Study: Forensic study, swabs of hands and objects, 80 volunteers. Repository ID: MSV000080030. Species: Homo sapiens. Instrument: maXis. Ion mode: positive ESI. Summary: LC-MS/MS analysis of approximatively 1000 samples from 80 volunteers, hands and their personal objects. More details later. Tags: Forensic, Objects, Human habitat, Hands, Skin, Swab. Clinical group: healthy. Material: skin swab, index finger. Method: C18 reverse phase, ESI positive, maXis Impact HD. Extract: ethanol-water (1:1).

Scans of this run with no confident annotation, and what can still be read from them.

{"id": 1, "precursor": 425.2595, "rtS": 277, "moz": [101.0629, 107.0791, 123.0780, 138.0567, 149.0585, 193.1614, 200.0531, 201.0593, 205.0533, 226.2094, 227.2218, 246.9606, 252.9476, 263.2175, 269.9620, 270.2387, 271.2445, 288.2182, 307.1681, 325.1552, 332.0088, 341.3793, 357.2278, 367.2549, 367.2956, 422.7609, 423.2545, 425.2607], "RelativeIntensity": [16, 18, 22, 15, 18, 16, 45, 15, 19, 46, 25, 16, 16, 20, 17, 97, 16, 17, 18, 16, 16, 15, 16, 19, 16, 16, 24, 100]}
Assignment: Tentative composition C20H38N2NaO6+. This ion alone may not settle the call.

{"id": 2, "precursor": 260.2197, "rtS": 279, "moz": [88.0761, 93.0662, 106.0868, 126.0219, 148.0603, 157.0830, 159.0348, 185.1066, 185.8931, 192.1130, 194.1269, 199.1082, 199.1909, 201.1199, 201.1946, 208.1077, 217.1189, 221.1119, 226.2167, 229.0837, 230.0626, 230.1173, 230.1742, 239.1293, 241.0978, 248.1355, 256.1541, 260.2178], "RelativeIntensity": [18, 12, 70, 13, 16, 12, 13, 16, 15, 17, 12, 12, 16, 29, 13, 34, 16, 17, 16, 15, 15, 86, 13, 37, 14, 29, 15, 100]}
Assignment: No formula scored well. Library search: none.

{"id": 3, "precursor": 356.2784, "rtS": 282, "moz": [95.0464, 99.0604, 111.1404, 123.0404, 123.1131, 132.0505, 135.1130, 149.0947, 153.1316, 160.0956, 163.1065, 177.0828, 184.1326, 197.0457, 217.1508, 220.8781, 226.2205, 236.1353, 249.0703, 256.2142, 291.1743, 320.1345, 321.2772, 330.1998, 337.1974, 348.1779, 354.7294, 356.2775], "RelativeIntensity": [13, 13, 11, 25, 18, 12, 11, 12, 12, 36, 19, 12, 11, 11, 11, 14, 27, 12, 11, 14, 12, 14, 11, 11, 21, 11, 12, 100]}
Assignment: Tentative composition C20H38NO4+. Much of the strong signal is not assigned to this ion.

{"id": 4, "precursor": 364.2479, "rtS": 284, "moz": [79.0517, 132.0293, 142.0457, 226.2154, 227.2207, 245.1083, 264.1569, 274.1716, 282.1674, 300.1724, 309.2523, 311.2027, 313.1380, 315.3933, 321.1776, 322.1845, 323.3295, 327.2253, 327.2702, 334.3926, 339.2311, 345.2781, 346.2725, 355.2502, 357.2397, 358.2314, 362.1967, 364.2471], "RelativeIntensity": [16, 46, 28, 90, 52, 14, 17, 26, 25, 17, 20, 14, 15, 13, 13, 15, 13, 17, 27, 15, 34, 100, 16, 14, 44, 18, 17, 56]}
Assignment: Tentative composition C21H34NO4+. Much of the strong signal is not assigned to this ion.

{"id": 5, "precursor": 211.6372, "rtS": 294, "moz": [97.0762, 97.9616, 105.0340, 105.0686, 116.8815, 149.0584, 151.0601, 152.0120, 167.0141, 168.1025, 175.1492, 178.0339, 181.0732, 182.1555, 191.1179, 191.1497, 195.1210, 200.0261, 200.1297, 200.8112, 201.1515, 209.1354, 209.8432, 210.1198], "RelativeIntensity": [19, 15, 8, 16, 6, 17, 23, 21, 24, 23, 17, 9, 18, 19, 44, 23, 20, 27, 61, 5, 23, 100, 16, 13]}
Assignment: No formula scored well. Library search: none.

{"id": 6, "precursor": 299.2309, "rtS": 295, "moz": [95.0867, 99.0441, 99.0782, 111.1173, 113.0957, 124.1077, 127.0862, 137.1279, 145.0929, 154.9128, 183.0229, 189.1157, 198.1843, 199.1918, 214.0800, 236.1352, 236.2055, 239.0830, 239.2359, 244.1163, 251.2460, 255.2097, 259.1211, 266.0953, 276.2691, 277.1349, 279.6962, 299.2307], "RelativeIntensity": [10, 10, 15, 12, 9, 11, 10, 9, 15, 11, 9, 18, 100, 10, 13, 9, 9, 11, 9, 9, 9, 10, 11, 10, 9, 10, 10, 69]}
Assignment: Tentative formulas, best first: C16H31N2O3+ (score 0.09, explains 31%). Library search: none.

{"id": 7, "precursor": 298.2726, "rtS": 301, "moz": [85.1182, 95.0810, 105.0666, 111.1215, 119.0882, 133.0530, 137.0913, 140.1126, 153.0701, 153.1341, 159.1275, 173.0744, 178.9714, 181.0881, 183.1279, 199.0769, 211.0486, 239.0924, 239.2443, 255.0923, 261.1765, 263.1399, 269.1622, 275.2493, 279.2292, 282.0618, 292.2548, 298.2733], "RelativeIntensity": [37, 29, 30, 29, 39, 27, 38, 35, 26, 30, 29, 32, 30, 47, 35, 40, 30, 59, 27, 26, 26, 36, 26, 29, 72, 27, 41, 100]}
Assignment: Tentative composition C18H36NO2+. Much of the strong signal is not assigned to this ion.

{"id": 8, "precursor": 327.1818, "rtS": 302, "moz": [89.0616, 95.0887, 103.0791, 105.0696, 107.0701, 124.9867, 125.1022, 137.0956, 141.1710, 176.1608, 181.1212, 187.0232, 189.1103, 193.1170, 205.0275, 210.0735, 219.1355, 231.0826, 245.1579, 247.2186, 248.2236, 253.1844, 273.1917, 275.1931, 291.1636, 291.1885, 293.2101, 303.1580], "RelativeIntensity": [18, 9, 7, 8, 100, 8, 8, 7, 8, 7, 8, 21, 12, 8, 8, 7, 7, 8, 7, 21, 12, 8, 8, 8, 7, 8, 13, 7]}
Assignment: Fragments with one fitting formula: 107.0701 C4H11O3+, 105.0696 C8H9+. No formula scored well. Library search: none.

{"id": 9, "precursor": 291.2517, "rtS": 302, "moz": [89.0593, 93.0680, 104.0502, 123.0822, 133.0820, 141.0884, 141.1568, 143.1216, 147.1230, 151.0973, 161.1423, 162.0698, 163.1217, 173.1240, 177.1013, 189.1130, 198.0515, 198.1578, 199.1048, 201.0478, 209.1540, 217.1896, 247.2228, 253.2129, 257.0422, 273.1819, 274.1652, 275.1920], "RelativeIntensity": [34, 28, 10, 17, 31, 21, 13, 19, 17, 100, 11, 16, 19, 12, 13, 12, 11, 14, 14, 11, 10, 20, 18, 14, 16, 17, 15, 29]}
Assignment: Tentative composition C16H35O4+. Much of the strong signal is not assigned to this ion.

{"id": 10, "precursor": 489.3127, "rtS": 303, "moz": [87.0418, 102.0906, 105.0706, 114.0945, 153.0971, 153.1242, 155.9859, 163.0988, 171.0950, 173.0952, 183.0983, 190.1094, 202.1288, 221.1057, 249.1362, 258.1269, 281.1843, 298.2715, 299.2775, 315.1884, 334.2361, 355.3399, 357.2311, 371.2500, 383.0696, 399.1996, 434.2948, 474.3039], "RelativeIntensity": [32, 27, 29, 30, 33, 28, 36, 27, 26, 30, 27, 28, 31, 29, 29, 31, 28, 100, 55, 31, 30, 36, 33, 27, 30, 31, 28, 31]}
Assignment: Fragments with one fitting formula: 105.0706 C8H9+. No formula scored well. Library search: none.

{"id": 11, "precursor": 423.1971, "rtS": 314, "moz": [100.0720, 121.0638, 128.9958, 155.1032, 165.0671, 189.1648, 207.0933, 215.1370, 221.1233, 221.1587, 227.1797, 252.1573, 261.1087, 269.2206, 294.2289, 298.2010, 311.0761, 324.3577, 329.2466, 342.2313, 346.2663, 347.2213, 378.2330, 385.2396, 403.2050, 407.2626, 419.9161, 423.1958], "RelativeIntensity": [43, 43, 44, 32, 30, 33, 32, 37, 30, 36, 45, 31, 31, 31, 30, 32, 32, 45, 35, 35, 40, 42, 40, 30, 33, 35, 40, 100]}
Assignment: Tentative composition C20H32NaO8+. This ion alone may not settle the call. Much of the strong signal is not assigned to this ion.

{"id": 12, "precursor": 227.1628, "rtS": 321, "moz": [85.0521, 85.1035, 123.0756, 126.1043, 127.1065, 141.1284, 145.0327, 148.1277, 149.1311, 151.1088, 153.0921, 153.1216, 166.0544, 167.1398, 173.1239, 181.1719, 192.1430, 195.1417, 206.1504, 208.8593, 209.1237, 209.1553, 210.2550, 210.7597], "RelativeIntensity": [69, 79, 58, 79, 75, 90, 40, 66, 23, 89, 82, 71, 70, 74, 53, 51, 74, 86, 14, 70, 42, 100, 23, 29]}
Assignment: C13H23O3+; most likely C13H22O3 as [M+H]+. No structure assigned. Much of the strong signal is not assigned to this ion.

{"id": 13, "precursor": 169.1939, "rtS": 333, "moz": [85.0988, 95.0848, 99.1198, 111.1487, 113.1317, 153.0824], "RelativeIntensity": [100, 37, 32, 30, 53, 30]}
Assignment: Composition C12H25+; not identified further. A better scan would help confirm this. Much of the strong signal is not assigned to this ion.

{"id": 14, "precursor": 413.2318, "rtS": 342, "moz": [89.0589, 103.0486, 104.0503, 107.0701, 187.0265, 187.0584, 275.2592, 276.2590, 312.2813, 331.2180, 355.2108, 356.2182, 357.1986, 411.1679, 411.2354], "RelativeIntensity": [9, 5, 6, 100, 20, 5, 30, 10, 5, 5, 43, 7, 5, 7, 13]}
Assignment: Fragments with one fitting formula: 107.0701 C4H11O3+, 104.0503 C7H6N+, 89.0589 C4H9O2+. No formula scored well. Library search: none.

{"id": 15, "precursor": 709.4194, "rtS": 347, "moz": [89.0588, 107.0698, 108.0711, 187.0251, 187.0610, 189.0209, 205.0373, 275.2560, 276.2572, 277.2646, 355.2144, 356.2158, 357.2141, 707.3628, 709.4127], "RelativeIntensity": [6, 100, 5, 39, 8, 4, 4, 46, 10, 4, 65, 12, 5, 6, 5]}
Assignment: Tentative composition C32H69O12S2+. Likely class: Organic sulfuric acids and derivatives.
Fragment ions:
  m/z 89.0588 C4H9O2+
  m/z 107.0698 C4H11O3+
  m/z 187.0251 C8H11OS2+
  m/z 187.0610 C9H15S2+
  m/z 189.0209 C7H9O4S+
  m/z 275.2560 C16H35O3+
  m/z 355.2144 C16H35O6S+
  m/z 709.4127 C32H69O12S2+ precursor

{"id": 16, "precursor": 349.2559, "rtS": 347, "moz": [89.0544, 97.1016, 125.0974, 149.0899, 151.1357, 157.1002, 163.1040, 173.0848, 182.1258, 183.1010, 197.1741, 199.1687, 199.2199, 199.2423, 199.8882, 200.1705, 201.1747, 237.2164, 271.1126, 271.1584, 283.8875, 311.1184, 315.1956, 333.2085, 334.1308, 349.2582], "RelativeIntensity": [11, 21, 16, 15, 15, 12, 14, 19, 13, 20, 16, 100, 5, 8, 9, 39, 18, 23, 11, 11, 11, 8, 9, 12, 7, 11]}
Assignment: Fragments with one fitting formula: 97.1016 C7H13+. No formula scored well. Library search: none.

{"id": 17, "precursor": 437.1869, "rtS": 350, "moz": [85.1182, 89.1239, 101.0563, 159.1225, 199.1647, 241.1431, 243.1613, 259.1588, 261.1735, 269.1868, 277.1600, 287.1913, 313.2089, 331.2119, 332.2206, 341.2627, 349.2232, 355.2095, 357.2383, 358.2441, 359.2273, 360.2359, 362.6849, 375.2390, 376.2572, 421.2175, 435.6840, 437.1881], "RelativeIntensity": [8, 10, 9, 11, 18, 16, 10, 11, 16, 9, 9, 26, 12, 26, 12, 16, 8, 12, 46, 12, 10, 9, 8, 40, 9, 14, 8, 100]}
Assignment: Fragments with one fitting formula: 159.1225 C6H15N4O+. No formula scored well. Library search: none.

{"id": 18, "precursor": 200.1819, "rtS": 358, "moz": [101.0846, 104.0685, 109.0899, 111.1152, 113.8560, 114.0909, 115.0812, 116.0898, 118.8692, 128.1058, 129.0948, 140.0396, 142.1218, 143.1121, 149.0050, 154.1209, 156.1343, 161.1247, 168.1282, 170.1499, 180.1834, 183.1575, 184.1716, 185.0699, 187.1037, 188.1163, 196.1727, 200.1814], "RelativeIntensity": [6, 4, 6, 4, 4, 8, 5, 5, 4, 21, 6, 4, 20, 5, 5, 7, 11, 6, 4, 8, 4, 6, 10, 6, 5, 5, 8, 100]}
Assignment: No formula scored well. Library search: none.

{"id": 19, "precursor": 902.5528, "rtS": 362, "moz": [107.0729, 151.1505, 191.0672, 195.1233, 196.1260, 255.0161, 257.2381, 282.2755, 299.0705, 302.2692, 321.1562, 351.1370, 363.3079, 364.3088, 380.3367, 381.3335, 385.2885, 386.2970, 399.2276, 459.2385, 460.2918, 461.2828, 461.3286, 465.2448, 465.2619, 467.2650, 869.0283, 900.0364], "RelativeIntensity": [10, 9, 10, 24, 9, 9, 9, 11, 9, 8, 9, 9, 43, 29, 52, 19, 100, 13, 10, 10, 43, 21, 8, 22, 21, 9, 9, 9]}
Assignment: Tentative composition C40H88NO16S2+. This ion alone may not settle the call.
Fragment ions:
  m/z 107.0729 C7H9N+•
  m/z 195.1233 C8H19O5+
  m/z 255.0161 C7H11O8S+
  m/z 302.2692 C17H36NO3+
  m/z 364.3088 C27H40+•
  m/z 381.3335 C24H45O3+
